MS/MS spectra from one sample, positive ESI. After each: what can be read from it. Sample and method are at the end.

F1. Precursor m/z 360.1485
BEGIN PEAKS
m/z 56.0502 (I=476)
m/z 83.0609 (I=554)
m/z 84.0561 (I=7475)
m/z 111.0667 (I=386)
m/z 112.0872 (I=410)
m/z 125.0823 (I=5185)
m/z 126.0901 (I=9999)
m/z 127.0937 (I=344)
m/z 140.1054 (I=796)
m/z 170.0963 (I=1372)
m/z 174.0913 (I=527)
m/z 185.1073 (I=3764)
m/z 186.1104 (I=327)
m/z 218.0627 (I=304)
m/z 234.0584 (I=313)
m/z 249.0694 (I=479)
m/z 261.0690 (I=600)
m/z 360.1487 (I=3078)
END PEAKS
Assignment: Unassigned. Eluted at 898 s.

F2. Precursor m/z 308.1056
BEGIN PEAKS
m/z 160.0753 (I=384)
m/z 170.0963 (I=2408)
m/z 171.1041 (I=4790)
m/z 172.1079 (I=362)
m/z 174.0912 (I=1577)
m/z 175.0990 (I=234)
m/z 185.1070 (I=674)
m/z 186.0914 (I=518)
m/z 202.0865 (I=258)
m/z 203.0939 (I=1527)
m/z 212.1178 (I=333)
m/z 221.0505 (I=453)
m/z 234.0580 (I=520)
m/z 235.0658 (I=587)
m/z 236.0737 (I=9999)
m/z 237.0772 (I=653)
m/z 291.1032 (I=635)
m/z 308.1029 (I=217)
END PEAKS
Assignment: Likely formula C14H17N3O3S ([M+H]+, ion C14H18N3O3S+). Class: Naphthalenes. Eluted at 892 s.
Peaks:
- 170.0963: C12H12N+ (C2H6N2O3S lost)
- 185.1070: C12H13N2+ (C2H5NO3S lost)
- 186.0914: C12H12NO+ (C2H6N2O2S lost)
- 234.0580: C12H12NO2S+ (C2H6N2O lost)
Structure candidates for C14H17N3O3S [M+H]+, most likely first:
- 13% CC(=O)NNS(=O)(=O)c1cccc2c(N(C)C)cccc12 (in silico)
- 4% CN(C)c1cccc2c(S(=O)(=O)NCC(N)=O)cccc12
- 83% other

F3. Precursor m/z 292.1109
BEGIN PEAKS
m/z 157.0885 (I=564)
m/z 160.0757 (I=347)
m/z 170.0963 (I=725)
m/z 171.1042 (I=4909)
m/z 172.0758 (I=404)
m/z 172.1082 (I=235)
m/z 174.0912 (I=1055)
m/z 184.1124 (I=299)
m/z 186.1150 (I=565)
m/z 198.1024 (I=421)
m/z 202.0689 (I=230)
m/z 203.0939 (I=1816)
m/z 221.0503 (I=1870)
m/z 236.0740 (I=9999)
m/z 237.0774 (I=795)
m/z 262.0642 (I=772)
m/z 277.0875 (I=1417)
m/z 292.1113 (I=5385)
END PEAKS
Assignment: [M+H]+ of C14H17N3O2S; best candidate, uncertain: CC=NNS(=O)(=O)c1cccc2c(N(C)C)cccc12. Eluted at 936 s.
Peaks:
- 170.0963: C12H12N+ (C2H6N2O2S lost)
- 172.0758: C11H10NO+ (C3H8N2OS lost)
- 198.1024: C12H12N3+ (C2H6O2S lost)
- 262.0642: C12H12N3O2S+ (C2H6 lost)
- 292.1113: precursor
Structure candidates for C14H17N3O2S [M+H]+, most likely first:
- 57% CC=NNS(=O)(=O)c1cccc2c(N(C)C)cccc12
- 43% other

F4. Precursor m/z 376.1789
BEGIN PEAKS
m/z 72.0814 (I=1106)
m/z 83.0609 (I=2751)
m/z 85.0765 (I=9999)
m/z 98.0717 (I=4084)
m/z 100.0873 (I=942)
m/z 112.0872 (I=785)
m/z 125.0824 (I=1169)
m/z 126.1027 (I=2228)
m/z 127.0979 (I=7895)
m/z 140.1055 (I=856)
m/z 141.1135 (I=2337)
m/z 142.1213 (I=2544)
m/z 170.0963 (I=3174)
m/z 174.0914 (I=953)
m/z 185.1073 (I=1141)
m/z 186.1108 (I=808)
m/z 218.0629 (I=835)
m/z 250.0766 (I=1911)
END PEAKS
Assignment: Small ions: 85.0765 C4H9N2+, 72.0814 C4H10N+. Ranked ion formulas (unconfirmed): C18H26N5O2S+, score 0.10. Eluted at 909 s.

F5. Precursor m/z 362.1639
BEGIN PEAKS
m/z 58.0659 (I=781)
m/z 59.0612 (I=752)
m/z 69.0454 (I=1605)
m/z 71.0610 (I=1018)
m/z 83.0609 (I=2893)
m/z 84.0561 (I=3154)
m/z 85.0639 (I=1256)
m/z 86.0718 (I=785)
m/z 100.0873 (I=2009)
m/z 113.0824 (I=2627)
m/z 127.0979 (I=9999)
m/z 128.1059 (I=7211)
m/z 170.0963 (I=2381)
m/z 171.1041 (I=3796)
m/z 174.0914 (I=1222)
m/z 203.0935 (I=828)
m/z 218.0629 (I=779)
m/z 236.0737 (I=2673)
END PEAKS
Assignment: Ion formula probably C17H24N5O2S+. Eluted at 889 s.
Peaks:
- 58.0659: C3H8N+
- 59.0612: C2H7N2+
- 69.0454: C3H5N2+
- 71.0610: C3H7N2+
- 83.0609: C4H7N2+
- 84.0561: C3H6N3+
- 86.0718: C3H8N3+
- 100.0873: C4H10N3+
- 113.0824: C4H9N4+
- 127.0979: C5H11N4+
- 170.0963: C12H12N+ (C5H12N4O2S lost)
- 203.0935: C10H11N4O+ (C7H13NOS lost)

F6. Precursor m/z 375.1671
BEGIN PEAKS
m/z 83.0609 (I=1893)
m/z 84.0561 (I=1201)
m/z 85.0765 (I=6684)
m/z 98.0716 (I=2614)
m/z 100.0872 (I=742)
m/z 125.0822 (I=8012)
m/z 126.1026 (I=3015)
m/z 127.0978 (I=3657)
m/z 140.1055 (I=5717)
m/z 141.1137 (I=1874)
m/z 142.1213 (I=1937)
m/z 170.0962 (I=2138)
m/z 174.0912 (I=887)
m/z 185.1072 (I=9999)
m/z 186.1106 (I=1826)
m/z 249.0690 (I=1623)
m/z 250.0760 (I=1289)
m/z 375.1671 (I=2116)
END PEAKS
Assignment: Small ions: 85.0765 C4H9N2+. Ranked ion formulas (unconfirmed): C18H23N4O5+, score 0.10. Eluted at 908 s.

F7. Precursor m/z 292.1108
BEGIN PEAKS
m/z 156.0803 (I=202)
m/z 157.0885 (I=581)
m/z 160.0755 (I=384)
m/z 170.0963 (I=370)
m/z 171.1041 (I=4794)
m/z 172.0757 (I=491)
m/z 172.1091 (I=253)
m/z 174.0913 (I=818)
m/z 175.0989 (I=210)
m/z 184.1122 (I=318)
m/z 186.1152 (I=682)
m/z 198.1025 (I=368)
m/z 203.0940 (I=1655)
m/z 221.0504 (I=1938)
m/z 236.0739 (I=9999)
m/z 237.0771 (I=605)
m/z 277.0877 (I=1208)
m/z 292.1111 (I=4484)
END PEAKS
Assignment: [M+H]+ of C14H17N3O2S; best candidate, uncertain: CC=NNS(=O)(=O)c1cccc2c(N(C)C)cccc12. Eluted at 895 s.
Peaks:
- 172.0757: C11H10NO+ (C3H8N2OS lost)
- 292.1111: precursor
Structure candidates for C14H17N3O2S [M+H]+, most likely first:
- 57% CC=NNS(=O)(=O)c1cccc2c(N(C)C)cccc12
- 43% other

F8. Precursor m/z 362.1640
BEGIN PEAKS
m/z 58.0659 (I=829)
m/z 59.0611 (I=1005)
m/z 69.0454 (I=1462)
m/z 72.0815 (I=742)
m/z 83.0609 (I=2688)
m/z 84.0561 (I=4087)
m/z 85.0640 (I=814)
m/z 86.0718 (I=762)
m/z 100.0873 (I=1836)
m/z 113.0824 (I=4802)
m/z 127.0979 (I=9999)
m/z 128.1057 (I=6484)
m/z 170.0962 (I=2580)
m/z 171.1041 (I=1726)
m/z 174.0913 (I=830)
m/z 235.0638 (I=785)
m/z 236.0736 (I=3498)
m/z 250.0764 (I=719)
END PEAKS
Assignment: Ion formula probably C17H24N5O2S+. Eluted at 925 s.
Peaks:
- 58.0659: C3H8N+
- 59.0611: C2H7N2+
- 69.0454: C3H5N2+
- 72.0815: C4H10N+
- 83.0609: C4H7N2+
- 84.0561: C3H6N3+
- 86.0718: C3H8N3+
- 100.0873: C4H10N3+
- 113.0824: C4H9N4+
- 127.0979: C5H11N4+
- 170.0962: C12H12N+ (C5H12N4O2S lost)
- 235.0638: C10H11N4OS+ (C7H13NO lost)
- 250.0764: C10H12N5OS+ (C7H12O lost)

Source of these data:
Source given for the study: environmental samples
Study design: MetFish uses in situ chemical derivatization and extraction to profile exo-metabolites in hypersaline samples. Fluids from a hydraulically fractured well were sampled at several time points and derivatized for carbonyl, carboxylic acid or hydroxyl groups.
Method: carbonyl derivatization
Dataset: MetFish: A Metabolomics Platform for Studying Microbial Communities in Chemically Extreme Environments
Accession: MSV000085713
